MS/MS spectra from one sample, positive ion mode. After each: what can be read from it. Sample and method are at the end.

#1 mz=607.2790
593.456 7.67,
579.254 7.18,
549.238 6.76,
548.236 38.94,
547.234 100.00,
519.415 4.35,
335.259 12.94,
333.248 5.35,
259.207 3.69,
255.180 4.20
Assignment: Reads as siloxane background ion. A better scan would help confirm this. (p = 0.93). RT 9.3 min.

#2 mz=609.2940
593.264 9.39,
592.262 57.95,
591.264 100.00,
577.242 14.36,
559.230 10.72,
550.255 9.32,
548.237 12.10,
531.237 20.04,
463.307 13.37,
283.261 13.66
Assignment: Reads as siloxane background ion. A better scan would help confirm this. (p = 0.87). RT 9.5 min.

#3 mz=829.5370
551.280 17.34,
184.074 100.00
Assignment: Reads as siloxane background ion. A better scan would help confirm this. (p = 0.93). RT 9.7 min.

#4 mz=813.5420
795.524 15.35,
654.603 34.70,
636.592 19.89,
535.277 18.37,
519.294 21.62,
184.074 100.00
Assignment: Reads as siloxane background ion. A better scan would help confirm this. (p = 0.93). RT 10.1 min.

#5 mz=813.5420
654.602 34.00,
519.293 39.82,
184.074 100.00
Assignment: Reads as siloxane background ion. A better scan would help confirm this. (p = 0.93). RT 10.1 min.

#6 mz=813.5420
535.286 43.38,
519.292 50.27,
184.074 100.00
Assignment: Reads as siloxane background ion. A better scan would help confirm this. (p = 0.93). RT 10.1 min.

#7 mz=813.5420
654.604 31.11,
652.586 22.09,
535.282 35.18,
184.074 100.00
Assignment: Reads as siloxane background ion. A better scan would help confirm this. (p = 0.93). RT 10.2 min.

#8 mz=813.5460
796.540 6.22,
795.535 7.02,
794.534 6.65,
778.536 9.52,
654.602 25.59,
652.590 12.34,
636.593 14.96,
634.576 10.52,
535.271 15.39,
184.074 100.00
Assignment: Reads as siloxane background ion. A better scan would help confirm this. (p = 0.87). RT 10.2 min.

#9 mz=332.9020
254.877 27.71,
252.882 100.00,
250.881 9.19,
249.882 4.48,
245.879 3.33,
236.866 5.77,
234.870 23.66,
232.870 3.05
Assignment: Reads as inorganic or metal-containing ion. (p = 0.80). RT 11.6 min.

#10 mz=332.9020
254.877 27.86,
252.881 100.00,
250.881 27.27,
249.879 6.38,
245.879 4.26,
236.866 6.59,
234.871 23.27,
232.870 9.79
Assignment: Reads as inorganic or metal-containing ion. (p = 0.80). RT 11.6 min.

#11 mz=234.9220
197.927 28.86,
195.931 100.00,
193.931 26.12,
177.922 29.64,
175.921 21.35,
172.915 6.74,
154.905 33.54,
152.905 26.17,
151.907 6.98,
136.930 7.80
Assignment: Reads as inorganic or metal-containing ion. (p = 0.80). RT 11.6 min.

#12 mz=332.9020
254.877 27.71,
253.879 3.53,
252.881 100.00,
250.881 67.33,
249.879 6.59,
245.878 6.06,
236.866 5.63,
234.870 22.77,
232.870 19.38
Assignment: Reads as inorganic or metal-containing ion. (p = 0.80). RT 11.7 min.

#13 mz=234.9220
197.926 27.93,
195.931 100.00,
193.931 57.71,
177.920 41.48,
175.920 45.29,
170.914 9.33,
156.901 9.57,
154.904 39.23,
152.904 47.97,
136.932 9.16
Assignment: Reads as inorganic or metal-containing ion. (p = 0.80). RT 11.7 min.

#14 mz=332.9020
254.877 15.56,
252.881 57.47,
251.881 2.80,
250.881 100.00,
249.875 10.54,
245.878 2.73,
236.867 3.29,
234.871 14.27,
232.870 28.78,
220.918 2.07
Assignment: Reads as inorganic or metal-containing ion. (p = 0.80). RT 11.7 min.

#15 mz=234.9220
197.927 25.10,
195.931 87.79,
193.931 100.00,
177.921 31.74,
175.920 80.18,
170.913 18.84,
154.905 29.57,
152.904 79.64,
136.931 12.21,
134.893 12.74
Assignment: Reads as inorganic or metal-containing ion. (p = 0.80). RT 11.7 min.

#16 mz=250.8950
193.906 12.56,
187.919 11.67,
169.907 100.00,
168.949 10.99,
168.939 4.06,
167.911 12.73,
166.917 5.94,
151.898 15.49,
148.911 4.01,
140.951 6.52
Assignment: Reads as inorganic or metal-containing ion. (p = 0.80). RT 11.7 min.

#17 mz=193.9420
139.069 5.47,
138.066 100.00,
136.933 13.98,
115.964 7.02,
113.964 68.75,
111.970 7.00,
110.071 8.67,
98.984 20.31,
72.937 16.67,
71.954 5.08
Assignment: Reads as inorganic or metal-containing ion. (p = 0.80). RT 11.8 min.

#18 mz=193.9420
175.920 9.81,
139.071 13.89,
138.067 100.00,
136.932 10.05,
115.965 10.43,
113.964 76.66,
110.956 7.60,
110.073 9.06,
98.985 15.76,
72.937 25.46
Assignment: Reads as inorganic or metal-containing ion. (p = 0.80). RT 11.8 min.

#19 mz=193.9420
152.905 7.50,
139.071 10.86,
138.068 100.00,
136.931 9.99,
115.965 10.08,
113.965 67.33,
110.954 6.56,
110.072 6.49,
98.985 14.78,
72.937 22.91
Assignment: Reads as inorganic or metal-containing ion. (p = 0.80). RT 11.8 min.

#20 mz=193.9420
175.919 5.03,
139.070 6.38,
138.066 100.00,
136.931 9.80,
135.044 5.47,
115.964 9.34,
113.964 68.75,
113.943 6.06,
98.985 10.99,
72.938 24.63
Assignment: Reads as inorganic or metal-containing ion. (p = 0.80). RT 11.8 min.

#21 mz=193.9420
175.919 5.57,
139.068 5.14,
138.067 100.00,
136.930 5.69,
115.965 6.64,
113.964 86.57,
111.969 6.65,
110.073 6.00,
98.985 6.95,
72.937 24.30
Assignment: Reads as inorganic or metal-containing ion. (p = 0.80). RT 11.9 min.

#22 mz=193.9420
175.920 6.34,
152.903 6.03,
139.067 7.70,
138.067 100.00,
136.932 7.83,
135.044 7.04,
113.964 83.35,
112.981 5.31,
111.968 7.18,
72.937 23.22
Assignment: Reads as inorganic or metal-containing ion. (p = 0.80). RT 11.9 min.

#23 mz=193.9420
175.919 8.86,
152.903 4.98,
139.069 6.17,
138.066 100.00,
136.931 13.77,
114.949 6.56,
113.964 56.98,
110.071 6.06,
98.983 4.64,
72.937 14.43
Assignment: Reads as inorganic or metal-containing ion. (p = 0.80). RT 11.9 min.

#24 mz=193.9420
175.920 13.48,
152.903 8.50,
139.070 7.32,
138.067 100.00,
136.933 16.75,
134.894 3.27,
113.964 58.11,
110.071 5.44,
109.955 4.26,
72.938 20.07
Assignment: Reads as inorganic or metal-containing ion. (p = 0.80). RT 11.9 min.

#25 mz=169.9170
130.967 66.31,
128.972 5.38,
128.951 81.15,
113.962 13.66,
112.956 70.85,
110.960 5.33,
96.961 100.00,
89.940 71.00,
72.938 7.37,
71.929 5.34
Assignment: Reads as inorganic or metal-containing ion. (p = 0.80). RT 11.9 min.

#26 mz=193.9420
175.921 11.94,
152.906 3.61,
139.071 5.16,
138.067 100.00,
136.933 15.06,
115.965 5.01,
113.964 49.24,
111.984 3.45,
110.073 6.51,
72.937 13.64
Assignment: Reads as inorganic or metal-containing ion. (p = 0.80). RT 11.9 min.

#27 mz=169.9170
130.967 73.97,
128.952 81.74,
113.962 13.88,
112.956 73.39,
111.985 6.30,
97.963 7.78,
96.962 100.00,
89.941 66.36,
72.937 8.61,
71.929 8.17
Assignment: Reads as inorganic or metal-containing ion. (p = 0.80). RT 11.9 min.

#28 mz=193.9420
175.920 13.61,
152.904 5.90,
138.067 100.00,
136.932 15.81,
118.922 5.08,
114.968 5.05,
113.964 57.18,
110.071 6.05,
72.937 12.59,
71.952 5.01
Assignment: Reads as inorganic or metal-containing ion. (p = 0.80). RT 12.0 min.

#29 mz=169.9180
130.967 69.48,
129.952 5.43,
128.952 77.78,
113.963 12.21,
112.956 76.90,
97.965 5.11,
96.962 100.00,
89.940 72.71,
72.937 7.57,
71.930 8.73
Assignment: Reads as inorganic or metal-containing ion. (p = 0.80). RT 12.0 min.

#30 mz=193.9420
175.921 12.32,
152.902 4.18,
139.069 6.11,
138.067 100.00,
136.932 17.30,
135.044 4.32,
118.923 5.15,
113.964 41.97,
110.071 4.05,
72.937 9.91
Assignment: Reads as inorganic or metal-containing ion. (p = 0.80). RT 12.0 min.

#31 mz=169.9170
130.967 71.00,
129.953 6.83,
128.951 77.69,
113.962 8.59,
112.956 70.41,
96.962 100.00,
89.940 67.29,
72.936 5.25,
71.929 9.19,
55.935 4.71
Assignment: Reads as inorganic or metal-containing ion. (p = 0.80). RT 12.0 min.

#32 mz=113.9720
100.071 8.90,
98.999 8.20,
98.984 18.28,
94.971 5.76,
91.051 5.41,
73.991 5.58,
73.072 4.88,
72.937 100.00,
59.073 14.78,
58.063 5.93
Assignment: Reads as inorganic or metal-containing ion. (p = 0.80). RT 12.0 min.

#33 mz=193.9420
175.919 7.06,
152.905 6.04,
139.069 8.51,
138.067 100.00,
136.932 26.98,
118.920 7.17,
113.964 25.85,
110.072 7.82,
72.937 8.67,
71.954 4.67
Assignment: Reads as inorganic or metal-containing ion. (p = 0.80). RT 12.0 min.

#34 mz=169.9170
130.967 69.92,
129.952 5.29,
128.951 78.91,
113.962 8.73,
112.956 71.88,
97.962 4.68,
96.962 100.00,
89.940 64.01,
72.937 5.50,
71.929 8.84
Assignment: Reads as inorganic or metal-containing ion. (p = 0.80). RT 12.0 min.

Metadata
Source: Camellia sinensis
Material: green tea
Study: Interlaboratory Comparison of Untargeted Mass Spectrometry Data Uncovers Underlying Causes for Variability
